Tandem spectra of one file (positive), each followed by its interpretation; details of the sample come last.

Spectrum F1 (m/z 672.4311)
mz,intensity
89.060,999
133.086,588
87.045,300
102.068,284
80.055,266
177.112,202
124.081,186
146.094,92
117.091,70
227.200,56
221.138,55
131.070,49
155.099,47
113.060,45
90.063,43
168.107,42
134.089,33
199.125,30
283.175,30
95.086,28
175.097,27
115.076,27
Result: Tentative composition C35H62NO11+. This spectrum alone may not be enough to confirm it. Observed at 302 s.
Peak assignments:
m/z 227.200 C14H27O2+
m/z 221.138 C10H21O5+
m/z 131.070 C6H11O3+
m/z 117.091 C6H13O2+
m/z 113.060 C6H9O2+
m/z 89.060 C4H9O2+
m/z 87.045 C4H7O2+

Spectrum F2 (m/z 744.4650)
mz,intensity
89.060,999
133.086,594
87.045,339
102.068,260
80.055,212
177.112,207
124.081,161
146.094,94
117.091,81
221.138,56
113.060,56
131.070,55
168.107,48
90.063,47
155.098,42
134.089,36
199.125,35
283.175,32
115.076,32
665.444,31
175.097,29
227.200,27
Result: Low-mass fragments fit 131.070 C6H11O3+, 117.091 C6H13O2+, 113.060 C6H9O2+, 89.060 C4H9O2+, 87.045 C4H7O2+. Possible markers: 89.060 (polyethylene glycol unit). Observed at 300 s.

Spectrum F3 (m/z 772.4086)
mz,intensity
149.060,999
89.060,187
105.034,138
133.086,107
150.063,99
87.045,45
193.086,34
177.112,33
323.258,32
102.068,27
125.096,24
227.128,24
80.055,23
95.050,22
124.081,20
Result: Low-mass fragments fit 89.060 C4H9O2+. Possible markers: 89.060 (polyethylene glycol unit). Observed at 294 s.

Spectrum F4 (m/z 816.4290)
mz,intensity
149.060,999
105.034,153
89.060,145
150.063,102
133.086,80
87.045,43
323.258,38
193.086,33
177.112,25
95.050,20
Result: Low-mass fragments fit 89.060 C4H9O2+. Observed at 294 s.

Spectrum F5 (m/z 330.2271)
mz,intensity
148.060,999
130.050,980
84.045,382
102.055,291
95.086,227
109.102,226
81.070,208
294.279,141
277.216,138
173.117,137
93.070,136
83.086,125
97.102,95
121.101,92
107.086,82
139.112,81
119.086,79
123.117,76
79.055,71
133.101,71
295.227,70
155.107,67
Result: Likely glutamate dodecanoic acid, CCCCCCCCCCCC(=O)NC(CCC(=O)O)C(=O)O or a close isomer (C17H31NO5, [M+H]+). Observed at 294 s.
Possible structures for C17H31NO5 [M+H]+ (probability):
76% glutamate dodecanoic acid, CCCCCCCCCCCC(=O)NC(CCC(=O)O)C(=O)O
24% other
Peak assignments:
m/z 173.117 C9H17O3+ (loss of C8H15NO2)
m/z 155.107 C9H15O2+ (loss of C8H17NO3)
m/z 148.060 C5H10NO4+ (loss of C12H22O)
m/z 139.112 C9H15O+ (loss of C8H17NO4)
m/z 130.050 C5H8NO3+
m/z 123.117 C9H15+
m/z 121.101 C9H13+
m/z 119.086 C9H11+
m/z 109.102 C8H13+
m/z 107.086 C8H11+
m/z 102.055 C4H8NO2+
m/z 97.102 C7H13+
m/z 95.086 C7H11+
m/z 93.070 C7H9+
m/z 84.045 C4H6NO+
m/z 83.086 C6H11+
m/z 81.070 C6H9+
m/z 79.055 C6H7+

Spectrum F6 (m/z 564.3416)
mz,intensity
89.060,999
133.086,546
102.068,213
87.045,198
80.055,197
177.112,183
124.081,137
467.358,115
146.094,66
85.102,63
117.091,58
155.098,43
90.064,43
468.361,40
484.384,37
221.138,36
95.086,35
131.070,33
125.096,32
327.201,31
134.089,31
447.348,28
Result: Low-mass fragments fit 117.091 C6H13O2+, 89.060 C4H9O2+, 87.045 C4H7O2+, 85.102 C6H13+. Possible markers: 89.060 (polyethylene glycol unit). Observed at 299 s.

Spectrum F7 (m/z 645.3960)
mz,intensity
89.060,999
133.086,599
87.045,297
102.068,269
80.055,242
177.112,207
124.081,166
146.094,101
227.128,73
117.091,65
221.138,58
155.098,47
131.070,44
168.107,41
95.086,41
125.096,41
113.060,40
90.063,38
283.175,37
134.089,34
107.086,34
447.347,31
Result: Tentative composition C32H57N2O11+. Another ion of the same compound would help confirm this. Observed at 299 s.
Peak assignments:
m/z 227.128 C12H19O4+
m/z 221.138 C10H21O5+
m/z 131.070 C6H11O3+
m/z 125.096 C8H13O+
m/z 117.091 C6H13O2+
m/z 113.060 C6H9O2+
m/z 95.086 C7H11+
m/z 89.060 C4H9O2+
m/z 87.045 C4H7O2+

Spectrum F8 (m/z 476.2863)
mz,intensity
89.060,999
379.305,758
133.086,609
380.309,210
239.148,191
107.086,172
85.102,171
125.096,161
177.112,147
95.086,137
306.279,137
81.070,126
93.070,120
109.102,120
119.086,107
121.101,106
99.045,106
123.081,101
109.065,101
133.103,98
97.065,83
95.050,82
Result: Tentative composition C20H46NO9S+. Observed at 297 s.
Possible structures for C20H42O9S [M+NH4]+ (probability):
39% CCCCCCCCCCOCCOCCOCCOCCOCCOS(=O)(=O)O
61% other
Peak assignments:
m/z 379.305 C20H43O6+ (loss of H3NO3S)
m/z 239.148 C10H23O6+
m/z 125.096 C8H13O+
m/z 123.081 C8H11O+
m/z 121.101 C9H13+
m/z 119.086 C9H11+
m/z 109.102 C8H13+
m/z 109.065 C7H9O+
m/z 107.086 C8H11+
m/z 99.045 C5H7O2+
m/z 97.065 C6H9O+
m/z 95.086 C7H11+
m/z 95.050 C6H7O+
m/z 93.070 C7H9+
m/z 89.060 C4H9O2+
m/z 85.102 C6H13+
m/z 81.070 C6H9+

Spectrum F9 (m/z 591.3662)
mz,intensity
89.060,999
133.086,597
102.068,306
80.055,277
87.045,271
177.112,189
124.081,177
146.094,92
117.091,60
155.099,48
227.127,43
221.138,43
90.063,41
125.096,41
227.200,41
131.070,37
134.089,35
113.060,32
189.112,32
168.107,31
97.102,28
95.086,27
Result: Tentative formulas, best first: C30H56O9P+ (81% of fragment height). Low-mass fragments fit 117.091 C6H13O2+, 89.060 C4H9O2+, 87.045 C4H7O2+. Possible markers: 89.060 (polyethylene glycol unit). Observed at 302 s.

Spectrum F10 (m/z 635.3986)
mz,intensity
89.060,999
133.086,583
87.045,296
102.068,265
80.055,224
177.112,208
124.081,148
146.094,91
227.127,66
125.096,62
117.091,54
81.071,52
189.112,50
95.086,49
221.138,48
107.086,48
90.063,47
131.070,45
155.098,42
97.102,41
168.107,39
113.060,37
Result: Tentative formulas, best first: C32H59O12+ (82% of fragment height). Low-mass fragments fit 125.096 C8H13O+, 117.091 C6H13O2+, 89.060 C4H9O2+, 87.045 C4H7O2+, 81.071 C6H9+. Possible markers: 89.060 (polyethylene glycol unit). Observed at 298 s.

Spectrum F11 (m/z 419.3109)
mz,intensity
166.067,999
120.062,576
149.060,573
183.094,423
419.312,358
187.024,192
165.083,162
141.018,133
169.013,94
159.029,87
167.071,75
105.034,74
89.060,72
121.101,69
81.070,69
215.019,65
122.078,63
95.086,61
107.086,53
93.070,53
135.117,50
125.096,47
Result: Low-mass fragments fit 135.117 C10H15+, 121.101 C9H13+, 107.086 C8H11+, 95.086 C7H11+, 93.070 C7H9+, 89.060 C4H9O2+, 81.070 C6H9+. Observed at 302 s.

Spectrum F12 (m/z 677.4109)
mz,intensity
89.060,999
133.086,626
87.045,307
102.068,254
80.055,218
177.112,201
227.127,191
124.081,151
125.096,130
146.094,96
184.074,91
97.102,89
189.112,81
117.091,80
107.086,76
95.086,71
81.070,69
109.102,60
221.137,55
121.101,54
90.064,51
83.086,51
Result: Tentative formulas, best first: C34H61O13+ (86% of fragment height). Low-mass fragments fit 125.096 C8H13O+, 121.101 C9H13+, 117.091 C6H13O2+, 109.102 C8H13+, 107.086 C8H11+, 97.102 C7H13+, 95.086 C7H11+, 89.060 C4H9O2+, 87.045 C4H7O2+, 83.086 C6H11+, 81.070 C6H9+. Possible markers: 89.060 (polyethylene glycol unit). Observed at 295 s.

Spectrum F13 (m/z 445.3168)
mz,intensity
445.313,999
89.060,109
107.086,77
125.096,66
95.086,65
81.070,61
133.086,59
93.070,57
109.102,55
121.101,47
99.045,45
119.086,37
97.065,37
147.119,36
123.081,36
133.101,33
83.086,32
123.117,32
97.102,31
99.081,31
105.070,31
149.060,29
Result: Tentative formulas, best first: C24H45O7+ (96% of fragment height). Top candidate: [M+H]+ of C24H44O7. If C24H45O7+: main product ions: 149.060 C9H9O2+, 125.096 C8H13O+, 123.117 C9H15+, 123.081 C8H11O+, 121.101 C9H13+, 119.086 C9H11+, 109.102 C8H13+, 107.086 C8H11+, 105.070 C8H9+, 99.081 C6H11O+, 99.045 C5H7O2+, 97.102 C7H13+, 97.065 C6H9O+, 95.086 C7H11+, 93.070 C7H9+, 83.086 C6H11+, 81.070 C6H9+. Observed at 300 s.

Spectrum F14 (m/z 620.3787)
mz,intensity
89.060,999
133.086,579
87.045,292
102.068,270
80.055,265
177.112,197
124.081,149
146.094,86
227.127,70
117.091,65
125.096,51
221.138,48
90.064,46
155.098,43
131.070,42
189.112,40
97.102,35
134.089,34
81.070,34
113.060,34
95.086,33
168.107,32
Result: Tentative formulas, best first: C34H54NO9+ (78% of fragment height). If C34H54NO9+: main product ions: 227.127 C12H19O4+, 189.112 C9H17O4+, 131.070 C6H11O3+, 125.096 C8H13O+, 117.091 C6H13O2+, 87.045 C4H7O2+. Observed at 299 s.

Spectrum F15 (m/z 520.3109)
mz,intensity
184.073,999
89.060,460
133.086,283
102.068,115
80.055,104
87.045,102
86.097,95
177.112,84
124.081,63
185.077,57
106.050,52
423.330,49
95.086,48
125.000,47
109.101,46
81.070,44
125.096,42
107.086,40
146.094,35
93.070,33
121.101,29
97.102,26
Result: Low-mass fragments fit 106.050 C3H8NO3+, 89.060 C4H9O2+, 87.045 C4H7O2+, 86.097 C5H12N+. Possible markers: 89.060 (polyethylene glycol unit). Observed at 301 s.

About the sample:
Study organism: Homo sapiens
MS platform: Q Exactive
Preparation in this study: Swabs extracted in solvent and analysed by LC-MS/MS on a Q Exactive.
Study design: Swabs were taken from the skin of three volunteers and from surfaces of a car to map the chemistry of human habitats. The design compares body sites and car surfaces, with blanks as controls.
Sample: material: car surface swab; area: driver
Project: MS Group 3 through 3
Keywords: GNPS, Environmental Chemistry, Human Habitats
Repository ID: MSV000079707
